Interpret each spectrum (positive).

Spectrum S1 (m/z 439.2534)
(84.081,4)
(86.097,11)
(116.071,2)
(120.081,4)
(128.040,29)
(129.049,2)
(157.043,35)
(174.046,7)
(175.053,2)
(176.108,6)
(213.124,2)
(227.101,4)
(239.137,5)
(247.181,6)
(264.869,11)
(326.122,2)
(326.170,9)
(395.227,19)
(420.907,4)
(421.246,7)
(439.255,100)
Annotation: Ion formula probably C19H36N4NaO6+. Another ion of the same compound would help confirm this. It comes off at 4.2 min.

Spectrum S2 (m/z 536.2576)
(84.081,8) [C5H10N+]
(86.097,19) [C5H12N+]
(104.053,21) [C4H10NS+]
(106.037,5)
(110.096,5) [C7H12N+]
(120.081,30) [C8H10N+]
(129.103,7) [C6H13N2O+]
(136.077,6) [C8H10NO+]
(150.059,35) [C5H12NO2S+]
(155.118,72) [C8H15N2O+]
(157.097,14) [C7H13N2O2+]
(158.100,6)
(189.070,6)
(203.121,100) [C9H19N2OS+]
(207.079,35) [C7H15N2O3S+]
(216.120,6)
(231.117,79)
(261.125,6) [C14H17N2O3+]
(276.134,10) [C14H18N3O3+]
(306.148,47) [C12H24N3O4S+]
(330.184,10) [C15H28N3O3S+]
(509.944,6)
Annotation: C22H42N5O6S2+; most likely C22H41N5O6S2 as [M+H]+. No structure assigned. (p = 0.76). It comes off at 4.2 min.
Ranked candidates for C22H41N5O6S2 [M+H]+: CSCCC(N)C(=O)NC(C(=O)NC(C(=O)NC(CCSC)C(=O)NCC(=O)O)C(C)C)C(C)C (in silico) (5%); CSCCC(N)C(=O)NC(C(=O)NC(CCSC)C(=O)NCC(=O)NC(C(=O)O)C(C)C)C(C)C (in silico) (4%); CSCCC(N)C(=O)NC(C(=O)NC(CCSC)C(=O)NC(C(=O)NCC(=O)O)C(C)C)C(C)C (in silico) (3%); something else (88%)

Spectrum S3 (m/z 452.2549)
(84.081,2)
(86.097,7) [C5H12N+]
(86.922,2)
(103.054,2)
(105.070,63) [C8H9+]
(116.071,1)
(118.927,1)
(120.081,3)
(122.097,21) [C8H12N+]
(129.103,2)
(130.065,10) [C9H8N+]
(132.102,2)
(148.076,100) [C9H10NO+]
(175.119,1)
(186.119,1)
(274.043,1)
(327.335,1)
Annotation: Ion formula probably C26H34N3O4+. (p = 0.79). It comes off at 4.3 min.

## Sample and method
Species named by the depositors: Coral
MS platform: Q Exactive
Project: Coral Organelles
